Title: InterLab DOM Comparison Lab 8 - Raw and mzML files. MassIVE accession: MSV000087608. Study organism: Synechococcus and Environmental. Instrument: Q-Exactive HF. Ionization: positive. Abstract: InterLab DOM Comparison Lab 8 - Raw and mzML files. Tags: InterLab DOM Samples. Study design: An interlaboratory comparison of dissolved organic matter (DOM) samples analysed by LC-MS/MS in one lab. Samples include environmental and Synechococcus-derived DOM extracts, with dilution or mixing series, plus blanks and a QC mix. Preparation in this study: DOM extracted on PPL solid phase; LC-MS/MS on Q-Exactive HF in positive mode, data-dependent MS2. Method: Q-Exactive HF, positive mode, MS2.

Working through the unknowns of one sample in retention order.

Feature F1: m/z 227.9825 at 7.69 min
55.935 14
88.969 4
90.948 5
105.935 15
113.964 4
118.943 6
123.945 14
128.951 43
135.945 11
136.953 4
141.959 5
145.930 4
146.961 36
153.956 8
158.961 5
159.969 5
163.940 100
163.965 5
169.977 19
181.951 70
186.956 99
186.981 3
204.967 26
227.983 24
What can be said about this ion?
Reads as inorganic or metal-containing ion.

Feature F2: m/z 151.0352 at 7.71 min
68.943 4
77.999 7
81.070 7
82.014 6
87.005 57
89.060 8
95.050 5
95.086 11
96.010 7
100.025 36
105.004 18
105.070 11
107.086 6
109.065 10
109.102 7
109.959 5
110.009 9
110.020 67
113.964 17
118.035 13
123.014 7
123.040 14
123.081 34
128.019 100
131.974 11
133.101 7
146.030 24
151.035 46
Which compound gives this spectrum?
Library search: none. No confident formula. Neutral losses: CO to 123.040. Low-mass fragments fit 95.050 C6H7O+.

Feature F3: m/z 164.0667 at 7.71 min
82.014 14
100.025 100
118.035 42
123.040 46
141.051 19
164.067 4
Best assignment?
Probably not a sample metabolite as such: magnesium adduct ion, MgC6H10N3O+.

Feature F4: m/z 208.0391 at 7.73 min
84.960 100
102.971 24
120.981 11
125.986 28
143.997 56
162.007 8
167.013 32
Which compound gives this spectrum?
Probably not a sample metabolite as such: calcium adduct ion, CaC7H10N3O2+.

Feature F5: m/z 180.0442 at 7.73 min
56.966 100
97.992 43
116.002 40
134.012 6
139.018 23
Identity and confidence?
Probably not a sample metabolite as such: calcium adduct ion, CaC6H10N3O+.

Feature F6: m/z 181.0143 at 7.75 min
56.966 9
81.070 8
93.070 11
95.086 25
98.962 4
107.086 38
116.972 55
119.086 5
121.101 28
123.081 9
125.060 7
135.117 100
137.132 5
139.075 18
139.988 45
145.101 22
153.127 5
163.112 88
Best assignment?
Reads as inorganic or metal-containing ion. A better scan would help confirm this.

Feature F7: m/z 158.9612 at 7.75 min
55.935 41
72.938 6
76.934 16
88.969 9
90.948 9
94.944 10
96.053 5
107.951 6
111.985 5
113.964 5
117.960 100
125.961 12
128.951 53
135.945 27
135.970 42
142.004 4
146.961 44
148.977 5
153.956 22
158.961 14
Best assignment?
Reads as inorganic or metal-containing ion.

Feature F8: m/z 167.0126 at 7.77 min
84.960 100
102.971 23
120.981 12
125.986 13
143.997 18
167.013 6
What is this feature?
Reads as inorganic or metal-containing ion.

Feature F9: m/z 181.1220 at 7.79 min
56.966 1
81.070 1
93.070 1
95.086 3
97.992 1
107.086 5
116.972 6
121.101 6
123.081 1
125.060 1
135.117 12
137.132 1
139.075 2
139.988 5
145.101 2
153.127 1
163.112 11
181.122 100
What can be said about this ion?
Likely Dihydroactinidiolide, CC1(C)CCCC2(C)OC(=O)C=C12 or a close isomer (C11H16O2, [M+H]+).
Chance of each structure for C11H16O2 [M+H]+: Dihydroactinidiolide, CC1(C)CCCC2(C)OC(=O)C=C12 43% | other 57%
Assigned peaks: 81.070 = C6H9+ | 93.070 = C7H9+ (loss of C4H8O2) | 95.086 = C7H11+ (loss of C4H6O2) | 107.086 = C8H11+ (loss of C3H6O2) | 121.101 = C9H13+ (loss of C2H4O2) | 123.081 = C8H11O+ (loss of C3H6O) | 125.060 = C7H9O2+ (loss of C4H8) | 135.117 = C10H15+ (loss of CH2O2) | 137.132 = C10H17+ (loss of CO2) | 139.075 = C8H11O2+ (loss of C3H6) | 145.101 = C11H13+ (loss of 2 H2O) | 153.127 = C10H17O+ (loss of CO) | 163.112 = C11H15O+ (loss of H2O) | 181.122 = precursor

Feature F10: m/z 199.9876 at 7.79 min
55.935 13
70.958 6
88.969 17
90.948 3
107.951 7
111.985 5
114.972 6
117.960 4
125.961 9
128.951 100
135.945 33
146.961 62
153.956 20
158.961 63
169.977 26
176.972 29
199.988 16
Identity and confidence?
Reads as inorganic or metal-containing ion.

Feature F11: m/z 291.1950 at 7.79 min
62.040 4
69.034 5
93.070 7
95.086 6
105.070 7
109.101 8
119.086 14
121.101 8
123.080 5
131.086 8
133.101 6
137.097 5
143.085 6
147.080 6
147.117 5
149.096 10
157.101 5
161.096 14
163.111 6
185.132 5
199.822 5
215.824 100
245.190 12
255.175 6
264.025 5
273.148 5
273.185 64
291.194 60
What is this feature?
Ion formula C18H27O3+; adduct and structure open.
Assigned peaks: 69.034 = C4H5O+ | 93.070 = C7H9+ | 95.086 = C7H11+ | 105.070 = C8H9+ | 109.101 = C8H13+ | 119.086 = C9H11+ | 121.101 = C9H13+ | 123.080 = C8H11O+ | 131.086 = C10H11+ | 133.101 = C10H13+ | 137.097 = C9H13O+ | 143.085 = C11H11+ | 147.080 = C10H11O+ | 147.117 = C11H15+ | 149.096 = C10H13O+ | 157.101 = C12H13+ | 161.096 = C11H13O+ | 163.111 = C11H15O+ | 245.190 = C17H25O+ (loss of CH2O2) | 255.175 = C18H23O+ (loss of 2 H2O) | 273.185 = C18H25O2+ (loss of H2O) | 291.194 = precursor

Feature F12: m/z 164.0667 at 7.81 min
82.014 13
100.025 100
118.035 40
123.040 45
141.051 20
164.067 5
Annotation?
Probably not a sample metabolite as such: magnesium adduct ion, MgC6H10N3O+.

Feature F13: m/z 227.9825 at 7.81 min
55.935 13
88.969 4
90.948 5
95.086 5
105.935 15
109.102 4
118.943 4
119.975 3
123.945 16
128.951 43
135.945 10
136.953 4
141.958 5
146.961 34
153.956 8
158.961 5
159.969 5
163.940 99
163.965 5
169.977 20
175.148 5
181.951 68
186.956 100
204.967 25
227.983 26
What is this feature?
Reads as inorganic or metal-containing ion.

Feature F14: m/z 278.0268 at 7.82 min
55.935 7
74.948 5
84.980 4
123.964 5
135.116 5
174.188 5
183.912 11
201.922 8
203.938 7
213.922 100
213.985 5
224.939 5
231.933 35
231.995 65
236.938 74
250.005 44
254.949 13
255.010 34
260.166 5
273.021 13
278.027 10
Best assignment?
Reads as inorganic or metal-containing ion.

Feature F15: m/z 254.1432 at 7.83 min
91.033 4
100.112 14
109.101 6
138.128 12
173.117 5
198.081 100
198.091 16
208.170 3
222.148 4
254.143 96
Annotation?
[M+H]+ of C11H19N5S, probably Irgarol, CSc1nc(NC2CC2)nc(NC(C)(C)C)n1. Likely class: Triazines.
Chance of each structure for C11H19N5S [M+H]+: Irgarol, CSc1nc(NC2CC2)nc(NC(C)(C)C)n1 89% | other 11%
Assigned peaks: 100.112 = C6H14N+ | 109.101 = C8H13+ | 138.128 = C9H16N+ | 198.081 = C7H12N5S+ from *Nc1nc(NC2CC2)nc(SC)n1 | 254.143 = precursor

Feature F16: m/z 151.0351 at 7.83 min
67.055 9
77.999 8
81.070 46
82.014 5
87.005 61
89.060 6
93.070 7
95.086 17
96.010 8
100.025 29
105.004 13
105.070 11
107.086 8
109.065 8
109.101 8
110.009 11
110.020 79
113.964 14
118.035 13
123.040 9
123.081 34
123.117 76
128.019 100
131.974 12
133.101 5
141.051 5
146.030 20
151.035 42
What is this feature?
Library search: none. No confident formula.

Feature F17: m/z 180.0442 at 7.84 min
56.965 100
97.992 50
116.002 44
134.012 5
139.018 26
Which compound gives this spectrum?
Probably not a sample metabolite as such: calcium adduct ion, CaC6H10N3O+.

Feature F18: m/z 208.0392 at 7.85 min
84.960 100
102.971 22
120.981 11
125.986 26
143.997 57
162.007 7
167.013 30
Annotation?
Probably not a sample metabolite as such: calcium adduct ion, CaC7H10N3O2+.

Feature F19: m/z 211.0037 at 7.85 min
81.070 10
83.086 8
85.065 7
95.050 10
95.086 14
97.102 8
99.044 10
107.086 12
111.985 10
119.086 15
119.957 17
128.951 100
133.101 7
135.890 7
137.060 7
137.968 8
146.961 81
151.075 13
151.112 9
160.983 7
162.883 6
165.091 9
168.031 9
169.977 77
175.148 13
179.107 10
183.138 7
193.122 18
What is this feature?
Probably not a sample metabolite as such: iron adduct ion, FeC6H9N3O2+.
